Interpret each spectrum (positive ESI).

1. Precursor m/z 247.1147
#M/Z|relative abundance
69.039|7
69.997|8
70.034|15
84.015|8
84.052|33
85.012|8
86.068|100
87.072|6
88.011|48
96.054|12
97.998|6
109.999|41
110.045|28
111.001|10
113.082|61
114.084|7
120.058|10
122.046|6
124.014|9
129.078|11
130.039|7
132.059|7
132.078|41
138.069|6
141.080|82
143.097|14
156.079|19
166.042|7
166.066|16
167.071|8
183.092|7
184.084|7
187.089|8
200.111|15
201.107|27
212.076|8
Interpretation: Small ions: 113.082 C4H9N4+. No formula scored well. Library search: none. It comes off at 0.8 min.

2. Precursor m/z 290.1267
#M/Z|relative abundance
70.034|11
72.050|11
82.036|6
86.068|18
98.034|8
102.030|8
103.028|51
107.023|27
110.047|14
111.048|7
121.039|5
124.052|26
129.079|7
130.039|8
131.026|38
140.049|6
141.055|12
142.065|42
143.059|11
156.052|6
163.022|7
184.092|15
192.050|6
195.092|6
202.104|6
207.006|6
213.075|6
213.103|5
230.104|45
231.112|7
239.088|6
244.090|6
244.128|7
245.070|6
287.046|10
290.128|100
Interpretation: Losses from the precursor: C2H4O2 to 230.104. Small ions: 142.065 C10H8N+, 141.055 C7H9O3+, 130.039 C7H4N3+. No formula scored well. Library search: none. It comes off at 2.0 min.

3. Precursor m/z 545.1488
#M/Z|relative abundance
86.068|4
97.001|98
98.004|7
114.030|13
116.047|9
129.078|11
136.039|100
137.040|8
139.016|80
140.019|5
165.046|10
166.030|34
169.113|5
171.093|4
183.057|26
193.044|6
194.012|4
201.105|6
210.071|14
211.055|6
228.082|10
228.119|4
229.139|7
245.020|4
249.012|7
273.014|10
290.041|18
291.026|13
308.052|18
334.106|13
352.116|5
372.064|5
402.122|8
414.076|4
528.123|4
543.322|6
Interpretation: No formula scored well. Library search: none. It comes off at 0.9 min.

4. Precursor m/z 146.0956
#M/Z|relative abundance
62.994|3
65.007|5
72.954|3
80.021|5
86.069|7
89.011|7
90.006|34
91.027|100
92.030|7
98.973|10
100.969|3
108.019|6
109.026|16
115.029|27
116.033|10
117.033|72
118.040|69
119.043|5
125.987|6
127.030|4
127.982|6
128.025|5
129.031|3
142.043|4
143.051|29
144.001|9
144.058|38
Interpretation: No formula scored well. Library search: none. It comes off at 0.9 min.

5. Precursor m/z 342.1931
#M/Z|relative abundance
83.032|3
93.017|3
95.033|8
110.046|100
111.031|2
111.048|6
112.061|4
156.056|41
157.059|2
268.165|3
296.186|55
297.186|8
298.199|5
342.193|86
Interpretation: Losses from the precursor: CH2O2 to 296.186. No formula scored well. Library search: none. It comes off at 0.9 min.

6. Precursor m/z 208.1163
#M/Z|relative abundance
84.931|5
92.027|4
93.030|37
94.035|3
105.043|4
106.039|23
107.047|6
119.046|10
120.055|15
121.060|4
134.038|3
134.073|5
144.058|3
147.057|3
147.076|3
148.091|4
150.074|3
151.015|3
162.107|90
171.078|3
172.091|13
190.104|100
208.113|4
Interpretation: Losses from the precursor: H2O to 190.104. No formula scored well. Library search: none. It comes off at 1.8 min.

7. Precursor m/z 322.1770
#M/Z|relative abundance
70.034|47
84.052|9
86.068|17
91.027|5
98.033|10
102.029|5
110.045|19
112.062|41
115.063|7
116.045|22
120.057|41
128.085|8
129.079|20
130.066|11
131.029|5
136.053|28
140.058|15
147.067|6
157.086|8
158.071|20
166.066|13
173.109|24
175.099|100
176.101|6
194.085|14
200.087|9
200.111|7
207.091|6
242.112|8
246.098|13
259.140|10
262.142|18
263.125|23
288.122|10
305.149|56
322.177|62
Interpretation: Losses from the precursor: NH3 to 305.149. Small ions: 130.066 C9H8N+. No formula scored well. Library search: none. It comes off at 0.5 min.

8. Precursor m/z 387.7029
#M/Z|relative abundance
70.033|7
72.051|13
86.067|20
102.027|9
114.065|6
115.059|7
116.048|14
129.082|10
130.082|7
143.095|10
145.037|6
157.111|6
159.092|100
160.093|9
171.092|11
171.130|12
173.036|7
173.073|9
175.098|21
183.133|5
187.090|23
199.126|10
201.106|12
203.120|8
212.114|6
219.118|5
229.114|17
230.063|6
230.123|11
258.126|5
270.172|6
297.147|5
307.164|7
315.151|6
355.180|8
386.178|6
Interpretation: Small ions: 171.092 C11H11N2+, 159.092 C10H11N2+. No formula scored well. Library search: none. It comes off at 1.9 min.

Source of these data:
Study organism: Several mushrooms species
MS platform: impact HD
Setting: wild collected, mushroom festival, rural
Material: mushroom fruiting body tissue
Extract: methanol
Study: Mount Pisgah Mushrooms 2019 Samples
Accession: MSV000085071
